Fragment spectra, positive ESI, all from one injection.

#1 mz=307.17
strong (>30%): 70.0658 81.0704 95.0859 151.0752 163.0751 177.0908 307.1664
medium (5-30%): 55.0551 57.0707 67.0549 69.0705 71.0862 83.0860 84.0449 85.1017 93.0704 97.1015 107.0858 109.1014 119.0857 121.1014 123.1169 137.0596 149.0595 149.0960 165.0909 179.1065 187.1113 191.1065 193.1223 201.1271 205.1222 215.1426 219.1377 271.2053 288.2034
Low-mass fragments fit 151.0752 C9H11O2+, 149.0960 C10H13O+, 137.0596 C8H9O2+, 123.1169 C9H15+, 121.1014 C9H13+, 119.0857 C9H11+, 109.1014 C8H13+, 107.0858 C8H11+, 97.1015 C7H13+, 95.0859 C7H11+. tR 3203 s.

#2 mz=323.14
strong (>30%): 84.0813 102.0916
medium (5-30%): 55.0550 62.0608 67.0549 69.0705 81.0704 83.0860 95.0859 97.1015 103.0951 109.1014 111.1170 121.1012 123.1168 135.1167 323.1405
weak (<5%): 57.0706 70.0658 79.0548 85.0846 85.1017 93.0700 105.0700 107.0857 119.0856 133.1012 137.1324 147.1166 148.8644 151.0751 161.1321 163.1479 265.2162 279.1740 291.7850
Low-mass fragments fit 135.1167 C10H15+, 123.1168 C9H15+, 121.1012 C9H13+, 111.1170 C8H15+, 109.1014 C8H13+, 102.0916 C5H12NO+, 97.1015 C7H13+, 95.0859 C7H11+. tR 3205 s.

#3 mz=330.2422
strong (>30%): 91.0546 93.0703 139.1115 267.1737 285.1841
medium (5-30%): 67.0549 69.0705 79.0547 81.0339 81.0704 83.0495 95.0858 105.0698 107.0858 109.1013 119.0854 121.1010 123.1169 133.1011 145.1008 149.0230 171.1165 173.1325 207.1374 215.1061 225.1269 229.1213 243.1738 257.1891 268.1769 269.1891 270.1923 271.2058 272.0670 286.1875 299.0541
Low-mass fragments fit 173.1325 C13H17+, 171.1165 C13H15+, 145.1008 C11H13+, 139.1115 C9H15O+, 133.1011 C10H13+, 123.1169 C9H15+, 121.1010 C9H13+, 119.0854 C9H11+, 109.1013 C8H13+, 107.0858 C8H11+, 105.0698 C8H9+, 95.0858 C7H11+, 93.0703 C7H9+, 83.0495 C5H7O+. tR 3206 s.

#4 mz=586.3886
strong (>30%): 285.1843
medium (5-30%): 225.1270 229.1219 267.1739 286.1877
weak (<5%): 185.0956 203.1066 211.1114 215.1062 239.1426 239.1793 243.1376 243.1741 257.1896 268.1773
No annotation. tR 3206 s.

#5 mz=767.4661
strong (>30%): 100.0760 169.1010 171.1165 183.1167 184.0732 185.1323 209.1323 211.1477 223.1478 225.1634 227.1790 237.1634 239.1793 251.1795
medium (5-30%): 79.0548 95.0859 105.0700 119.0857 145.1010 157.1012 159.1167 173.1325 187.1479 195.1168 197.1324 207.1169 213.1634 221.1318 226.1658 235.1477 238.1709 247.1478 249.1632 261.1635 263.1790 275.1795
Low-mass fragments fit 173.1325 C13H17+, 171.1165 C13H15+, 169.1010 C13H13+, 159.1167 C12H15+, 157.1012 C12H13+, 145.1010 C11H13+, 119.0857 C9H11+, 105.0700 C8H9+, 100.0760 C5H10NO+. tR 3208 s.

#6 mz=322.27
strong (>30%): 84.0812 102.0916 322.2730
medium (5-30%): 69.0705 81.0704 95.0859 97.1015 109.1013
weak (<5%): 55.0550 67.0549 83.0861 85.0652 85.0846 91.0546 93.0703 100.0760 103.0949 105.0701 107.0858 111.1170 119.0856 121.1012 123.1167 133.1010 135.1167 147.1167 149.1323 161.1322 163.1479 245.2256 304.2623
Low-mass fragments fit 109.1013 C8H13+, 102.0916 C5H12NO+, 97.1015 C7H13+, 95.0859 C7H11+. tR 3209 s.

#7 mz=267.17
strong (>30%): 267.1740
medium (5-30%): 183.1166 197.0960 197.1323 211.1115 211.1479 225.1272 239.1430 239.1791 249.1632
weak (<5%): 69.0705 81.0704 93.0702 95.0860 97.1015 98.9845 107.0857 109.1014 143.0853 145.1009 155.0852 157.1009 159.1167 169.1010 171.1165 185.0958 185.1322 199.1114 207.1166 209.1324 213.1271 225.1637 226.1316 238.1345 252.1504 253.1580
Low-mass fragments fit 171.1165 C13H15+, 159.1167 C12H15+, 157.1009 C12H13+, 145.1009 C11H13+, 143.0853 C11H11+, 109.1014 C8H13+, 107.0857 C8H11+, 97.1015 C7H13+, 93.0702 C7H9+. tR 3211 s.

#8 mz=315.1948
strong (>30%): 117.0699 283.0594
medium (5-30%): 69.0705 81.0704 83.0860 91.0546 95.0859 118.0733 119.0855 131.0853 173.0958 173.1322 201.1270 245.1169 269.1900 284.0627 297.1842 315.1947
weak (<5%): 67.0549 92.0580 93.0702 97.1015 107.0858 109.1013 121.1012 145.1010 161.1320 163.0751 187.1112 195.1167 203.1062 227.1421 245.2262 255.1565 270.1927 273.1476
Low-mass fragments fit 173.1322 C13H17+, 131.0853 C10H11+, 119.0855 C9H11+, 117.0699 C9H9+, 95.0859 C7H11+, 91.0546 C7H7+. Often a marker: 91.0546 (benzyl or tropylium); isomers are possible. tR 3211 s.

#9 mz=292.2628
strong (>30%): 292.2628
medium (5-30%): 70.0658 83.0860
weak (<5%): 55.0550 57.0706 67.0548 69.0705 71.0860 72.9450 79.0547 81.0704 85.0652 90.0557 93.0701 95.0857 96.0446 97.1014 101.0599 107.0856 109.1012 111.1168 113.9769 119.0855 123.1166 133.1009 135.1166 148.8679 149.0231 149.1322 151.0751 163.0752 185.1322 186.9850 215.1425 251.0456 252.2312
Low-mass fragments fit 149.1322 C11H17+, 135.1166 C10H15+, 123.1166 C9H15+, 119.0855 C9H11+, 111.1168 C8H15+, 109.1012 C8H13+, 107.0856 C8H11+, 97.1014 C7H13+, 96.0446 C5H6NO+, 95.0857 C7H11+, 93.0701 C7H9+. tR 3211 s.

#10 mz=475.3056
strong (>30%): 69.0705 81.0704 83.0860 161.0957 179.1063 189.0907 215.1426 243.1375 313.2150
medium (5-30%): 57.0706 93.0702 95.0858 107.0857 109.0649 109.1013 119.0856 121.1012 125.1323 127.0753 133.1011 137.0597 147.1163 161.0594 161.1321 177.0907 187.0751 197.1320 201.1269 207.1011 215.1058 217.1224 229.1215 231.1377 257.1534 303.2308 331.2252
Low-mass fragments fit 161.1321 C12H17+, 147.1163 C11H15+, 137.0597 C8H9O2+, 133.1011 C10H13+, 127.0753 C7H11O2+, 125.1323 C9H17+, 121.1012 C9H13+, 119.0856 C9H11+, 109.1013 C8H13+, 109.0649 C7H9O+, 107.0857 C8H11+, 95.0858 C7H11+, 93.0702 C7H9+. tR 3213 s.

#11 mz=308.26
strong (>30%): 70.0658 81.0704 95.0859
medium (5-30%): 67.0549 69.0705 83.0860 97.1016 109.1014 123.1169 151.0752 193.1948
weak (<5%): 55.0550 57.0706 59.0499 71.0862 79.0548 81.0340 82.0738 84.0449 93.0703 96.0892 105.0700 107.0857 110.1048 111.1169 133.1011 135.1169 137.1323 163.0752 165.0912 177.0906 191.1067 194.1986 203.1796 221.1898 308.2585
Low-mass fragments fit 151.0752 C9H11O2+, 123.1169 C9H15+, 109.1014 C8H13+. tR 3214 s.

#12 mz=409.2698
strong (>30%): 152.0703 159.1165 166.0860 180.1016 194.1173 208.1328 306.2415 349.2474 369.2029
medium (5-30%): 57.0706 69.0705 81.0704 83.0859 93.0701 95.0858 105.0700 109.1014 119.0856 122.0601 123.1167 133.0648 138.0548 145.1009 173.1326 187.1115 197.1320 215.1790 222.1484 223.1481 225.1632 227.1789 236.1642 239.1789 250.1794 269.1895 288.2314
Low-mass fragments fit 173.1326 C13H17+, 166.0860 C9H12NO2+, 159.1165 C12H15+, 152.0703 C8H10NO2+, 145.1009 C11H13+, 138.0548 C7H8NO2+, 123.1167 C9H15+, 122.0601 C7H8NO+, 119.0856 C9H11+, 109.1014 C8H13+, 105.0700 C8H9+, 95.0858 C7H11+, 93.0701 C7H9+, 83.0859 C6H11+. tR 3214 s.

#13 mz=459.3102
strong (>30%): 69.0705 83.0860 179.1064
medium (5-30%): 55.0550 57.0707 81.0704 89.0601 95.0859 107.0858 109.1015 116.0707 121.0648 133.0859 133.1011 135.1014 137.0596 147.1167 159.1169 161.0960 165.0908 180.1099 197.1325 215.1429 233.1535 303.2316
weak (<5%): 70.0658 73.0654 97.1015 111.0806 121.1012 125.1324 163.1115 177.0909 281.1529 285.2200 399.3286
Low-mass fragments fit 165.0908 C10H13O2+, 159.1169 C12H15+, 147.1167 C11H15+, 137.0596 C8H9O2+, 135.1014 C6H15O3+, 133.1011 C10H13+, 133.0859 C6H13O3+, 121.0648 C8H9O+, 116.0707 C5H10NO2+, 109.1015 C8H13+, 107.0858 C8H11+. tR 3215 s.

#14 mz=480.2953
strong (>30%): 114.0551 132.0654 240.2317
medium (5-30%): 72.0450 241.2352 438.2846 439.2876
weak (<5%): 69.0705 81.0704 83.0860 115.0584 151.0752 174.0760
Low-mass fragments fit 132.0654 C5H10NO3+, 114.0551 C5H8NO2+. tR 3221 s.

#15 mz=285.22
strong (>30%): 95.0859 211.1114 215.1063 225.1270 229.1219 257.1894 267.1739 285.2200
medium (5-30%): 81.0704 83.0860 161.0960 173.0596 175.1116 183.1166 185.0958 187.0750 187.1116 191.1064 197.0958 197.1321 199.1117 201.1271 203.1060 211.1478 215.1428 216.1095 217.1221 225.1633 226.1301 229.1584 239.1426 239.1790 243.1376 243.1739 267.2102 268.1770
Low-mass fragments fit 95.0859 C7H11+. tR 3224 s.

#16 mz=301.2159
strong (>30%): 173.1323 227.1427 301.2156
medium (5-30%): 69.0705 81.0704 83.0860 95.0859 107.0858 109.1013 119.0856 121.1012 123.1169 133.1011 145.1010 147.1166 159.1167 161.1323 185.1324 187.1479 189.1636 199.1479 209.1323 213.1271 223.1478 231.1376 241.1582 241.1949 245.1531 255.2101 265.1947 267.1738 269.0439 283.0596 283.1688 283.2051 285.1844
Low-mass fragments fit 173.1323 C13H17+, 161.1323 C12H17+, 159.1167 C12H15+, 147.1166 C11H15+, 145.1010 C11H13+, 133.1011 C10H13+, 123.1169 C9H15+, 121.1012 C9H13+, 119.0856 C9H11+, 109.1013 C8H13+, 107.0858 C8H11+, 95.0859 C7H11+. tR 3224 s.

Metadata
Species: Aspergillus wentii
Acquired on: Q Exactive
Study design: Fungal artificial chromosome mass spectrometry (FAC-MS) study in which Aspergillus species extracts are used to detect metabolites from heterologously expressed biosynthetic gene clusters. Runs cover A. aculeatus, A. terreus and A. wentii, four each.
Dataset: FAC-MS A terreus
Keywords: FAC-MS
